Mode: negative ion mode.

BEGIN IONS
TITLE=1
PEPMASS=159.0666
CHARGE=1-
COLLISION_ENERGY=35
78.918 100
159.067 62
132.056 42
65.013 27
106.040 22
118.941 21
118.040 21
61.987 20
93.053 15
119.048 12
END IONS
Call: Mass differences fit HCN to 132.056. Formula: undetermined. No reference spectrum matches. Retention 37 s.

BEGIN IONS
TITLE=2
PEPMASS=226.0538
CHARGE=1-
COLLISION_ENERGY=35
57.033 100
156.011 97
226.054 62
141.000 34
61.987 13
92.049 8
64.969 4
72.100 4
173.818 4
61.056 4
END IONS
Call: Ion formula C10H12NO3S-; adduct and structure open. Retention 75 s.

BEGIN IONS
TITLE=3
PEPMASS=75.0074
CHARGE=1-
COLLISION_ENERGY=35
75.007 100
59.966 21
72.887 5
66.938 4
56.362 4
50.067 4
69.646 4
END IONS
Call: Likely inorganic or metal-containing ion. Retention 54 s.

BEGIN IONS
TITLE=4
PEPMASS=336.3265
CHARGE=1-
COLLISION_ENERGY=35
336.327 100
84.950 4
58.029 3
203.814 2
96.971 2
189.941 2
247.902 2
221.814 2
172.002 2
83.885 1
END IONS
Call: Ion formula probably C22H42NO-. This scan alone may not settle the call. Retention 52 s.

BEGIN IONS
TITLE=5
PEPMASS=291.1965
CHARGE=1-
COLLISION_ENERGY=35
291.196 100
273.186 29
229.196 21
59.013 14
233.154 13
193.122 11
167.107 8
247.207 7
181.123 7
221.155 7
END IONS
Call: Ion formula C18H27O3-; adduct and structure open. Another ion of the same compound would help confirm this. Retention 95 s.

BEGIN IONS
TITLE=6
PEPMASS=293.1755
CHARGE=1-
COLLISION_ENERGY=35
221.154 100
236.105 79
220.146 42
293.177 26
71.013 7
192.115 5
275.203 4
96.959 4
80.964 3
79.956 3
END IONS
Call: Ion formula C17H25O4-; adduct and structure open. This scan alone may not settle the call. Retention 91 s.

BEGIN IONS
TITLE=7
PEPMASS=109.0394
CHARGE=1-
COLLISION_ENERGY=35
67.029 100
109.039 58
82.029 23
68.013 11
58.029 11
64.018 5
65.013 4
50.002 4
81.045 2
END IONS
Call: Mass differences fit HCN to 82.029, C2H2O to 67.029. Formula: undetermined. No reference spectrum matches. Retention 59 s.

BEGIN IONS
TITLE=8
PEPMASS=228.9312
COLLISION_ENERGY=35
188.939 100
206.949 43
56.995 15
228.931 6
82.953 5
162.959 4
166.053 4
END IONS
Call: Likely inorganic or metal-containing ion. Retention 73 s.

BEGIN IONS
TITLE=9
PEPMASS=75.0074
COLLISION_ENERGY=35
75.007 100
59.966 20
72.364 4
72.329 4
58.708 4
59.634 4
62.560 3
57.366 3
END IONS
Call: Likely inorganic or metal-containing ion. This scan alone may not settle the call. Retention 43 s.

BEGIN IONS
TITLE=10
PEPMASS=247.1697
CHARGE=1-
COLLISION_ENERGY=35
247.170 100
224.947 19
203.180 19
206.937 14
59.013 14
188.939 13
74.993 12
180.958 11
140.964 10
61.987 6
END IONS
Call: Ion formula C16H23O2-; adduct and structure open. Retention 83 s.

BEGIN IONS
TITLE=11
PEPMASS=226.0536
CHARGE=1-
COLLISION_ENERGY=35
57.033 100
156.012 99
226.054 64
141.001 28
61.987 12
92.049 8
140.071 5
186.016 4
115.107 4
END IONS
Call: Ion formula probably C10H12NO3S-. This spectrum alone may not be enough to confirm it. Retention 54 s.

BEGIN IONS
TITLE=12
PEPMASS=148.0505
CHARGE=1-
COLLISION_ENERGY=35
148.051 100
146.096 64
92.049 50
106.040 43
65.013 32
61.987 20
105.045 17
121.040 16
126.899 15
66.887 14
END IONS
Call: Mass differences fit HCN to 121.040, C2H2O to 106.040, HNCO to 105.045. Formula: undetermined. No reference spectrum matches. Retention 34 s.

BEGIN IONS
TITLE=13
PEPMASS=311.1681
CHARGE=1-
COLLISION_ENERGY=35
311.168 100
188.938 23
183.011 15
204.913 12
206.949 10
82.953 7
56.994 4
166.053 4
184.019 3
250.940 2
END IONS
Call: C17H27O3S-; most likely C17H28O3S as [M-H]-. No structure assigned. Retention 29 s.

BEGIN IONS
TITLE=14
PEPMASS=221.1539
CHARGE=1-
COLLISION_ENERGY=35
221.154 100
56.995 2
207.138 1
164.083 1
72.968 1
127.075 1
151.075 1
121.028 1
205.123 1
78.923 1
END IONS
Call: Ion formula C14H21O2-; adduct and structure open. This scan alone may not settle the call. Retention 42 s.

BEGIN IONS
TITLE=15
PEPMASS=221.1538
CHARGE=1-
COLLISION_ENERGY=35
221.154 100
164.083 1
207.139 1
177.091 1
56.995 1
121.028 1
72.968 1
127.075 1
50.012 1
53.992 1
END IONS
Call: Ion formula probably C14H21O2-. This scan alone may not settle the call. Retention 82 s.

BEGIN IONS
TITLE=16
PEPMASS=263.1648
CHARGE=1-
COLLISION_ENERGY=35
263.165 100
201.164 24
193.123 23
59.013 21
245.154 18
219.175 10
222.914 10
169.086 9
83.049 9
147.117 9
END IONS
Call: Ion formula C16H23O3-; adduct and structure open. This scan alone may not settle the call. Retention 97 s.

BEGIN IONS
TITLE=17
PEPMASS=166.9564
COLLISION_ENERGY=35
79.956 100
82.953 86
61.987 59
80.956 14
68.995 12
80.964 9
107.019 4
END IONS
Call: Likely inorganic or metal-containing ion. Retention 68 s.

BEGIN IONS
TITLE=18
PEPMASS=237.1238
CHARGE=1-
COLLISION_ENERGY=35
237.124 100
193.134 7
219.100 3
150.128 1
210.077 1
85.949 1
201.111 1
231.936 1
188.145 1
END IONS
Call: Ion formula probably C12H17N2O3-. Retention 72 s.

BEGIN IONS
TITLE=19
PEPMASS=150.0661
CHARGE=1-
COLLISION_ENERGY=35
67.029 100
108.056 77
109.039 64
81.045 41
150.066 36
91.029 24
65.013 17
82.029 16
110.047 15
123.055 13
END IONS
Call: Mass differences fit HCN to 123.055, C2H2O to 108.056. Formula: undetermined. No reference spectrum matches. Retention 30 s.

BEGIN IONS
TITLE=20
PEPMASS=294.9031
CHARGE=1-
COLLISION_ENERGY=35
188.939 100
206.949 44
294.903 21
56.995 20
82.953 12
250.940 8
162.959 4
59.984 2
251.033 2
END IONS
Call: Likely inorganic or metal-containing ion. Retention 77 s.

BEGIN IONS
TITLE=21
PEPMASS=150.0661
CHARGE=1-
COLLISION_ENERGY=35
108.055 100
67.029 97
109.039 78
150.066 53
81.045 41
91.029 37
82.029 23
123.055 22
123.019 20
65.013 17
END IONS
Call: Mass differences fit HCN to 123.055, C2H2O to 108.055. Formula: undetermined. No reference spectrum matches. Retention 54 s.

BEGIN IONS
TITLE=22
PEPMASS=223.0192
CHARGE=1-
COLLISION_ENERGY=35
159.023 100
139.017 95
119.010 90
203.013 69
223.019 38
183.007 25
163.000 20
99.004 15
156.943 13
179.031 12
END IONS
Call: Ion formula probably C6H5F6O2-. Retention 87 s.

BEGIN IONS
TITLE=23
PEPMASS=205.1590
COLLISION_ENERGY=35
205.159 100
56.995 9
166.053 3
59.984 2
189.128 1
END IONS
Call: Ion formula probably C14H21O-. May be an in-source fragment. Retention 62 s.

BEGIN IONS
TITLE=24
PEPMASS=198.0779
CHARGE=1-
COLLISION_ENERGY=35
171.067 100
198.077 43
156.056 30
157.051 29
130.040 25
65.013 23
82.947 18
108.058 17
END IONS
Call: Mass differences fit HCN to 171.067. Low-mass fragments fit 171.067 C8H11O4-, 157.051 C7H9O4-. Formula: undetermined. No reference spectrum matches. Retention 42 s.

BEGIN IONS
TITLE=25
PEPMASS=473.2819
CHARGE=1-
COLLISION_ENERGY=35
473.282 100 C28H42O4P- (precursor)
205.159 7 C14H21O-
457.252 5 C27H38O4P- loss of CH4
223.062 2
416.840 1
377.318 1
150.837 1
204.855 1
271.024 1
410.292 1
END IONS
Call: C28H42O4P-; most likely C28H43O4P as [M-H]-. No structure assigned. This scan alone may not settle the call. Retention 76 s.
Chance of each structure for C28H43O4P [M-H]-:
bis(2,4-ditert-butylphenyl) hydrogen phosphate, CC(C)(C)c1ccc(OP(=O)(O)Oc2ccc(C(C)(C)C)cc2C(C)(C)C)c(C(C)(C)C)c1, p=39%
bis(3,5-ditert-butyl-4-hydroxyphenyl)phosphinic acid, CC(C)(C)c1cc(P(=O)(O)c2cc(C(C)(C)C)c(O)c(C(C)(C)C)c2)cc(C(C)(C)C)c1O, p=10%
bis(3,5-ditert-butylphenyl) hydrogen phosphate, CC(C)(C)c1cc(OP(=O)(O)Oc2cc(C(C)(C)C)cc(C(C)(C)C)c2)cc(C(C)(C)C)c1, p=4%
something else, p=47%

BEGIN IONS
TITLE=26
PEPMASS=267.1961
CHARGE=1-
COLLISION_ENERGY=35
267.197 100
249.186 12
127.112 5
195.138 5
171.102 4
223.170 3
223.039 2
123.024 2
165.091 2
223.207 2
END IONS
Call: C16H27O3-; most likely C16H28O3 as [M-H]-. No structure assigned. Retention 90 s.

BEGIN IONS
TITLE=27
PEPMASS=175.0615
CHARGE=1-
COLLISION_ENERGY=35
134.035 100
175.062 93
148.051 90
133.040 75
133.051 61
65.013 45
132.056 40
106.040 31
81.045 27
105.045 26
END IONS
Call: Ion formula probably C7H11O5-. This scan alone may not settle the call. Much of the strong signal is not assigned to this ion. Retention 41 s.

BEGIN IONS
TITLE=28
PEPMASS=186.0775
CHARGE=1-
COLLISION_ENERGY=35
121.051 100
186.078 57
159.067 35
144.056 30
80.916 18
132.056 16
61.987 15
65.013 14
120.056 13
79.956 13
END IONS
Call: Ion formula C9H8N5-; adduct and structure open. This scan alone may not settle the call. Retention 70 s.

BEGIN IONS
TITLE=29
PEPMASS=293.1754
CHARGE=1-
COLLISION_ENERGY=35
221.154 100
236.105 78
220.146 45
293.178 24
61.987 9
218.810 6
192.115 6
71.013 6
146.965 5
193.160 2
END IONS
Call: Ion formula C17H25O4-; adduct and structure open. This scan alone may not settle the call. Retention 42 s.

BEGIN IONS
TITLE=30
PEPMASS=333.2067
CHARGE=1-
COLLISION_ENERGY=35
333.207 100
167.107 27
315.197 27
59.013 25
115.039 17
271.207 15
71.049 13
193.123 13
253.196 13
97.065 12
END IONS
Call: Ion formula C20H29O4-; adduct and structure open. Retention 93 s.

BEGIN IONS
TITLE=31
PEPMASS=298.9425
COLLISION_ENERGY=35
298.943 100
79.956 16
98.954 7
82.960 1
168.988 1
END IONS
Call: Likely inorganic or metal-containing ion. Retention 79 s.

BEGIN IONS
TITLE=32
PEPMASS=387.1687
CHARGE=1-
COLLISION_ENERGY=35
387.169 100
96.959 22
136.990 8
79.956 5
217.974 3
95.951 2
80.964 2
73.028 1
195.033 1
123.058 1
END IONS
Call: C15H31O9S-; most likely C15H32O9S as [M-H]-. No structure assigned. Retention 87 s.

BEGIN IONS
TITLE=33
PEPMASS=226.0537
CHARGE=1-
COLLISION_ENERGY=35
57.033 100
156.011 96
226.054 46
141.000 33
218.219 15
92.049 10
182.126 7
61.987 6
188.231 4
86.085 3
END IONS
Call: Ion formula probably C10H12NO3S-. This spectrum alone may not be enough to confirm it. Retention 96 s.

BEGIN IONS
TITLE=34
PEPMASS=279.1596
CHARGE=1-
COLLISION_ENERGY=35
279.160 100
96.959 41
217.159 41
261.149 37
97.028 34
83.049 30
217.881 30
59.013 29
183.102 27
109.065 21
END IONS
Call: Ion formula C16H23O4-; adduct and structure open. Retention 96 s.

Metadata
MS platform: Q Exactive
Method: HILIC negative mode DDA
Run type: pooled QC
Sample: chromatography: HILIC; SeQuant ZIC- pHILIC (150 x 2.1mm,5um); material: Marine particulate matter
Project: Homarine catabolism: Isotope-tracing metabolomics experiments for cruise RC104
